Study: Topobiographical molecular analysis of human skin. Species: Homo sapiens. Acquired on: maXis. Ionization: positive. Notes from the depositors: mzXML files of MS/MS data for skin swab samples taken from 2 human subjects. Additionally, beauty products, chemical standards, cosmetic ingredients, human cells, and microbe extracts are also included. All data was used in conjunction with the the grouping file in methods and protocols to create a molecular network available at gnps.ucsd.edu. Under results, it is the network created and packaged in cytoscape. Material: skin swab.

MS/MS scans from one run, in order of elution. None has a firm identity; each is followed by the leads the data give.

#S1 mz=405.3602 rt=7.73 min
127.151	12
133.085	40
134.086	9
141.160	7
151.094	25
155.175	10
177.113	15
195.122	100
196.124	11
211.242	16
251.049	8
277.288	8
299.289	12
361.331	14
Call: Tentative composition C23H49O5+. This scan alone may not settle the call.
Possible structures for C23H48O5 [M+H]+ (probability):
2-[2-[2-(2-pentadecoxyethoxy)ethoxy]ethoxy]ethanol, CCCCCCCCCCCCCCCOCCOCCOCCOCCO: 0.16
none of these: 0.84
Annotated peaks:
361.331 C21H45O4+
277.288 C20H37+
211.242 C15H31+
195.122 C8H19O5+
151.094 C6H15O4+

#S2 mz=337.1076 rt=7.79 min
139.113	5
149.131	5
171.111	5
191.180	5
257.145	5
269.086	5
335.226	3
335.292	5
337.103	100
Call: The ion is C18H18NaO5+. This ion alone may not settle the call.

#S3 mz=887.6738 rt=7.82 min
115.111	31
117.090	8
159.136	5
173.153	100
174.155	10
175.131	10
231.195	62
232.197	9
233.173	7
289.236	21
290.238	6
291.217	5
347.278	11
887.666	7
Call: Tentative composition C46H95O15+. Class: Organooxygen compounds.
Annotated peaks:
887.666 precursor
347.278 C19H39O5+
291.217 C15H31O5+
289.236 C16H33O4+
233.173 C12H25O4+
231.195 C13H27O3+
175.131 C9H19O3+
173.153 C10H21O2+
159.136 C9H19O2+
117.090 C6H13O2+
115.111 C7H15O+

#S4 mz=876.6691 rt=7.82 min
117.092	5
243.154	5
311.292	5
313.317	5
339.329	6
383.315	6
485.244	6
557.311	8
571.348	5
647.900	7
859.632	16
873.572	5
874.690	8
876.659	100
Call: Tentative composition C44H94NO15+. This scan alone may not settle the call.

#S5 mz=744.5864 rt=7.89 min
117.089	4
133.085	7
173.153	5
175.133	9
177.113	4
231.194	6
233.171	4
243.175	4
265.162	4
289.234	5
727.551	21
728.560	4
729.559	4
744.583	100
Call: Likely formula C38H78O12 ([M+NH4]+, ion C38H82NO12+). This scan alone may not settle the call.
Possible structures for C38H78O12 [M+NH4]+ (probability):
CCCCCCCCCCCCCCCCOCCOCCOCCOCCOCCOCCOCCOCCOCCOCCOCCO: 0.39
none of these: 0.61
Annotated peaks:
744.583 precursor
727.551 C38H79O12+
289.234 C16H33O4+
265.162 C12H25O6+
243.175 C17H23O+
233.171 C12H25O4+
231.194 C13H27O3+
175.133 C9H19O3+
173.153 C10H21O2+
133.085 C6H13O3+
117.089 C6H13O2+

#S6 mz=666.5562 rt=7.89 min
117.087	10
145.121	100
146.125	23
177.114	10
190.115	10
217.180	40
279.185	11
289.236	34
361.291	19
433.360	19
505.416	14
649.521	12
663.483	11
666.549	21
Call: Tentative composition C36H76NO9+. This scan alone may not settle the call.
Possible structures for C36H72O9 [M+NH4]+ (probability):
1,6,11,16,21,26,31,36,41-nonaoxacyclopentatetracontane, C1CCOCCCCOCCCCOCCCCOCCCCOCCCCOCCCCOCCCCOCCCCOC1: 0.30
none of these: 0.70
Annotated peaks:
666.549 precursor
649.521 C36H73O9+
289.236 C16H33O4+
217.180 C12H25O3+
145.121 C8H17O2+

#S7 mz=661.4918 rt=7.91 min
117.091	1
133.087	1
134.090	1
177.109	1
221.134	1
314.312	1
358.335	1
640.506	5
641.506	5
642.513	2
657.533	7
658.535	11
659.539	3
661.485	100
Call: The ion is C34H70NaO10+. This ion alone may not settle the call.

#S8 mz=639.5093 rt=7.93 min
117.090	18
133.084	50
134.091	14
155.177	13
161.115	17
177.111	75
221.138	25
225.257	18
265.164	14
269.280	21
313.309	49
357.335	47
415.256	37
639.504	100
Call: Likely formula C34H70O10 ([M+H]+, ion C34H71O10+). Class: Organooxygen compounds.
Possible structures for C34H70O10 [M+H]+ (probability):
CCCCCCCCCCCCCCCCOCCOCCOCCOCCOCCOCCOCCOCCOCCO: 0.45
none of these: 0.55
Annotated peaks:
639.504 precursor
415.256 C18H39O10+
357.335 C22H45O3+
313.309 C20H41O2+
269.280 C18H37O+
265.164 C12H25O6+
225.257 C16H33+
161.115 C8H17O3+
155.177 C11H23+
117.090 C6H13O2+

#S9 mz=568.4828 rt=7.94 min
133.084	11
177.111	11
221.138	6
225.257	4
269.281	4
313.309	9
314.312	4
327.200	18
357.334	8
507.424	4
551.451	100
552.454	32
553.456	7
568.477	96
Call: [M+NH4]+ of C30H62O8; a weak lead is CCCCCCCCCCCCCCCCOCCOCCOCCOCCOCCOCCOCCO or something close to it. Class: Organooxygen compounds.
Possible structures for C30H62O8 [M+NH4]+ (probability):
CCCCCCCCCCCCCCCCOCCOCCOCCOCCOCCOCCOCCO: 0.56
CCCCCCCCC(CCCCCC)COCCOCCOCCOCCOCCOCCOCCO: 0.04
none of these: 0.40
Annotated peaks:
568.477 precursor
551.451 C30H63O8+
327.200 C14H31O8+
269.281 C18H37O+

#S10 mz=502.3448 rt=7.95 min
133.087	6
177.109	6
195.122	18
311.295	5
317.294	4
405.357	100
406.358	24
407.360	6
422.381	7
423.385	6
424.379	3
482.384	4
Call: [M+NH4]+ of C23H48O8S; a weak lead is CCCCCCCCCCCCCCCOCCOCCOCCOCCOS(=O)(=O)O or something close to it.
Possible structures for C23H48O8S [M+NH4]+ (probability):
CCCCCCCCCCCCCCCOCCOCCOCCOCCOS(=O)(=O)O: 0.51
none of these: 0.49
Annotated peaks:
405.357 C23H49O5+
311.295 C20H39O2+
195.122 C8H19O5+
133.087 C6H13O3+

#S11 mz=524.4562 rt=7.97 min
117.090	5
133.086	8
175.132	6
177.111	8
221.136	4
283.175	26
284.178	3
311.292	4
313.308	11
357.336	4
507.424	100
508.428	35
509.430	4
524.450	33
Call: [M+NH4]+ of C28H58O7; a weak lead is CCCCCCCCCCCCCCCCOCCOCCOCCOCCOCCOCCO or something close to it. Class: Organooxygen compounds.
Possible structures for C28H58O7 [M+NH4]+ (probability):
CCCCCCCCCCCCCCCCOCCOCCOCCOCCOCCOCCO: 0.51
none of these: 0.49
Annotated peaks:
524.450 precursor
507.424 C28H59O7+
283.175 C12H27O7+
175.132 C9H19O3+
117.090 C6H13O2+

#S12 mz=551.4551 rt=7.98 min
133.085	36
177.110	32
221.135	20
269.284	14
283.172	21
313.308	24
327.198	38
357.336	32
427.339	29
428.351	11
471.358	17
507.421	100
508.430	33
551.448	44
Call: Tentative composition C30H63O8+. This scan alone may not settle the call.
Possible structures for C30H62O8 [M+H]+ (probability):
CCCCCCCCCCCCCCCCOCCOCCOCCOCCOCCOCCOCCO: 0.23
CCCCCCCCC(CCCCCC)COCCOCCOCCOCCOCCOCCOCCO: 0.05
CC(C)(C)OCCCCCCCCCCCCCCOCCOCCOCCOCCOCCOCCO: 0.03
none of these: 0.69
Annotated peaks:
551.448 precursor
507.421 C28H59O7+
357.336 C22H45O3+
327.198 C14H31O8+
313.308 C20H41O2+
283.172 C12H27O7+
269.284 C18H37O+
221.135 C10H21O5+

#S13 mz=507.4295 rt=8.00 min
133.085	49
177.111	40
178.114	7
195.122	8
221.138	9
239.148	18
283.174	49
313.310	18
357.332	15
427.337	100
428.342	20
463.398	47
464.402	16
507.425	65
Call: Tentative composition C28H59O7+.
Possible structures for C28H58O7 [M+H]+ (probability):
CCCCCCCCCCCCCCCCOCCOCCOCCOCCOCCOCCO: 0.37
none of these: 0.63
Annotated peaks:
507.425 precursor
463.398 C26H55O6+
427.337 C25H47O5+
357.332 C22H45O3+
313.310 C20H41O2+
283.174 C12H27O7+
239.148 C10H23O6+
195.122 C8H19O5+

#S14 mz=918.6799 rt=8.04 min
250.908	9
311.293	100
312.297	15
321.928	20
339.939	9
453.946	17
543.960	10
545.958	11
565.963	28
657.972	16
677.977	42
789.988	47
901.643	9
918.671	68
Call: Tentative composition C46H96NO16+. This scan alone may not settle the call. Much of the strong signal is not assigned to this ion.

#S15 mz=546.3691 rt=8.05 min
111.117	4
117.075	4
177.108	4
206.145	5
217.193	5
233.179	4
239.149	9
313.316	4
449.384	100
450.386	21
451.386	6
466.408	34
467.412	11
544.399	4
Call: [M+NH4]+ of C25H52O9S; a weak lead is CCCCCCCCCCCCCCCOCCOCCOCCOCCOCCOS(=O)(=O)O or something close to it.
Possible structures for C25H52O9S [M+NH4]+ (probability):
CCCCCCCCCCCCCCCOCCOCCOCCOCCOCCOS(=O)(=O)O: 0.51
none of these: 0.49
Annotated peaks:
449.384 C25H53O6+
239.149 C10H23O6+
217.193 C16H25+
111.117 C8H15+

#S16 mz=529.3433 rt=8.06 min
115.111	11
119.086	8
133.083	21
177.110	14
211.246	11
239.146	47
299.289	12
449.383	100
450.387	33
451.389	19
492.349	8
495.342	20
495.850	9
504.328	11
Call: [M+H]+ of C25H52O9S; a weak lead is CCCCCCCCCCCCCCCOCCOCCOCCOCCOCCOS(=O)(=O)O or something close to it. This scan alone may not settle the call.
Possible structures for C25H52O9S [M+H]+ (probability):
CCCCCCCCCCCCCCCOCCOCCOCCOCCOCCOS(=O)(=O)O: 0.33
none of these: 0.67
Annotated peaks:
449.383 C25H53O6+
299.289 C19H39O2+
177.110 C8H17O4+
115.111 C7H15O+

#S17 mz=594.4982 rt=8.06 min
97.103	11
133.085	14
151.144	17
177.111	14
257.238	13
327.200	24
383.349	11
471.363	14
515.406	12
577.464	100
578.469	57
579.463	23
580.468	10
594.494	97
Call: Tentative composition C32H68NO8+. This scan alone may not settle the call.
Annotated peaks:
594.494 precursor
577.464 C32H65O8+
327.200 C14H31O8+

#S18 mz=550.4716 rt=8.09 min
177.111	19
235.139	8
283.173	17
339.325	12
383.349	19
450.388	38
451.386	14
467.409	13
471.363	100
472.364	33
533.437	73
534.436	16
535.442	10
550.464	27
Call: Tentative composition C30H64NO7+. This scan alone may not settle the call.

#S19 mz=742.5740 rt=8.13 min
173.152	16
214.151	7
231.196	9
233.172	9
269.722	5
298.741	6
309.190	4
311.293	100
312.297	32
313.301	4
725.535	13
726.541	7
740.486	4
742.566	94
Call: Tentative composition C38H80NO12+. This scan alone may not settle the call.
Possible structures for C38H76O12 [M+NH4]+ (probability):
CCCCCCCCCCCCCCCCCC(=O)OCCOCCOCCOCCOCCOCCOCCOCCOCCOCCO: 0.42
none of these: 0.58
Annotated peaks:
742.566 precursor
725.535 C38H77O12+
311.293 C20H39O2+
309.190 C14H29O7+
233.172 C12H25O4+
231.196 C13H27O3+
173.152 C10H21O2+

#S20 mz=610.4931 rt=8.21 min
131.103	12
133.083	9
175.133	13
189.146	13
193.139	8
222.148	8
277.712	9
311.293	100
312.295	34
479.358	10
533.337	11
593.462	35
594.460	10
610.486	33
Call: [M+NH4]+ of C32H64O9; a weak lead is CCCCCCCCCCCCCCCCCC(=O)OCCOCCOCCOCCOCCOCCOCCO or something close to it. Class: Fatty Acyls. This scan alone may not settle the call.
Possible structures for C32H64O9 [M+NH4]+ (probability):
CCCCCCCCCCCCCCCCCC(=O)OCCOCCOCCOCCOCCOCCOCCO: 0.53
none of these: 0.47
Annotated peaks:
610.486 precursor
594.460 C31H64NO9+
593.462 C32H65O9+
479.358 C25H51O8+
311.293 C20H39O2+
222.148 C13H20NO2+
189.146 C10H21O3+
175.133 C9H19O3+

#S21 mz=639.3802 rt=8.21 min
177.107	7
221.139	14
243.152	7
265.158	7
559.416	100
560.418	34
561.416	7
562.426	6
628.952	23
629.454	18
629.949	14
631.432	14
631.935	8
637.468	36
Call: Tentative composition C29H60NaO11S+. This scan alone may not settle the call.

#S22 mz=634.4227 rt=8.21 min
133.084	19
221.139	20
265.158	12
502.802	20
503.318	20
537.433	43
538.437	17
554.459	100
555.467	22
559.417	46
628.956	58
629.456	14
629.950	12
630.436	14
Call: Tentative composition C29H64NO11S+. This scan alone may not settle the call.

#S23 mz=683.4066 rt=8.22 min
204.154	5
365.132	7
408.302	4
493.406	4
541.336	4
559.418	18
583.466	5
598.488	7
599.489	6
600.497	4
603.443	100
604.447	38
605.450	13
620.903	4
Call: Likely formula C31H64O12S ([M+Na]+, ion C31H64NaO12S+). This scan alone may not settle the call.
Possible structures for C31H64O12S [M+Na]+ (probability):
CCCCCCCCCCCCCCCOCCOCCOCCOCCOCCOCCOCCOCCOS(=O)(=O)O (in silico): 0.12
none of these: 0.88
Annotated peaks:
603.443 C31H64NaO9+
559.418 C29H60NaO8+
541.336 C26H53O9S+

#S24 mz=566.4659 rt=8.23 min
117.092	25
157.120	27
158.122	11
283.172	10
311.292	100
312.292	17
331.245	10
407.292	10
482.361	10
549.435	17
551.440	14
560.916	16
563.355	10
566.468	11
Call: [M+NH4]+ of C30H60O8; a weak lead is CCCCCCCCCCCCCCCCCC(=O)OCCOCCOCCOCCOCCOCCO or something close to it. Class: Fatty Acyls. This scan alone may not settle the call.
Possible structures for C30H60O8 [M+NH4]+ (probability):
CCCCCCCCCCCCCCCCCC(=O)OCCOCCOCCOCCOCCOCCO: 0.62
none of these: 0.38
Annotated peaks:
549.435 C30H61O8+
482.361 C24H52NO8+
311.292 C20H39O2+
283.172 C12H27O7+
157.120 C9H17O2+
117.092 C6H13O2+

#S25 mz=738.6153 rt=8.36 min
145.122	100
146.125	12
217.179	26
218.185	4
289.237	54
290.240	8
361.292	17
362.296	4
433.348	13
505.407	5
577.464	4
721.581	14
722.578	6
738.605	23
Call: Tentative composition C40H84NO10+.
Possible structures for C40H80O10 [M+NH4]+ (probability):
1,6,11,16,21,26,31,36,41,46-decaoxacyclopentacontane, C1CCOCCCCOCCCCOCCCCOCCCCOCCCCOCCCCOCCCCOCCCCOCCCCOC1: 0.48
none of these: 0.52
Annotated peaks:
738.605 precursor
722.578 C39H80NO10+
721.581 C40H81O10+
577.464 C32H65O8+
505.407 C28H57O7+
433.348 C24H49O6+
361.292 C20H41O5+
289.237 C16H33O4+
217.179 C12H25O3+
145.122 C8H17O2+

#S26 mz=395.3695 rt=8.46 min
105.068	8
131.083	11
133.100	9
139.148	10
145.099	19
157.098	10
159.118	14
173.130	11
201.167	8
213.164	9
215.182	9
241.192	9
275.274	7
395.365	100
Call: Tentative composition C29H47+. Class: Steroids and steroid derivatives. This scan alone may not settle the call.
Annotated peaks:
395.365 precursor
275.274 C20H35+
241.192 C18H25+
213.164 C16H21+
173.130 C13H17+
145.099 C11H13+
139.148 C10H19+
133.100 C10H13+
131.083 C10H11+
105.068 C8H9+

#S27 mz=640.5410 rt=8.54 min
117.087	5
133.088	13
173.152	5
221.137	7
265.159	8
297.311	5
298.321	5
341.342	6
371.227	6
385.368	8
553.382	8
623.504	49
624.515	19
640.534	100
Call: Tentative composition C34H74NO9+. This scan alone may not settle the call.
Annotated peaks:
640.534 precursor
623.504 C34H71O9+
371.227 C16H35O9+
341.342 C22H45O2+
297.311 C20H41O+
173.152 C10H21O2+

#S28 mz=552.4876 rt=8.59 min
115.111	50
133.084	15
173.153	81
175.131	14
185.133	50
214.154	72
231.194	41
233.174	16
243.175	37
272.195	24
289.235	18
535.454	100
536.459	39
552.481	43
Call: Likely formula C30H62O7 ([M+NH4]+, ion C30H66NO7+). This scan alone may not settle the call.
Possible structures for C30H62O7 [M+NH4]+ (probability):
CCCCCCCCCCCCCCCCCCOCCOCCOCCOCCOCCOCCO: 0.35
none of these: 0.65
Annotated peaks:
552.481 precursor
535.454 C30H63O7+
289.235 C16H33O4+
243.175 C17H23O+
233.174 C12H25O4+
231.194 C13H27O3+
185.133 C14H17+
175.131 C9H19O3+
173.153 C10H21O2+
115.111 C7H15O+

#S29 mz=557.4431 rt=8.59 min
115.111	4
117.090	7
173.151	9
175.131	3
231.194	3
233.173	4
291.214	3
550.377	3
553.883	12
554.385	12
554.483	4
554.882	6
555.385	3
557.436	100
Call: Tentative composition C30H62NaO7+. This ion alone may not settle the call.
